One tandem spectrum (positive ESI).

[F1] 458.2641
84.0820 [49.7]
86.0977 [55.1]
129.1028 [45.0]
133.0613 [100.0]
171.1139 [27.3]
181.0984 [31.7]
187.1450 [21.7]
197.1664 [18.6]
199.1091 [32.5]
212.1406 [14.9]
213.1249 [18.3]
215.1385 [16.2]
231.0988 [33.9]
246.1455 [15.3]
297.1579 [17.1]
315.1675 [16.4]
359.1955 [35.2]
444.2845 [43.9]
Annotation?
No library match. Formula: undetermined. Fragments with one fitting formula: 129.1028 C6H13N2O+. Eluted at 208 s.

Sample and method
Source given for the study: food metagenome
MS platform: maXis
Setting: solid material, frozen
Material: Sour_cream
Method: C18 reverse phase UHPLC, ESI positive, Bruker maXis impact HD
Extract: ethanol-water (19:1)
Project: GFOP - Food - Beverage - Data set 1
Repository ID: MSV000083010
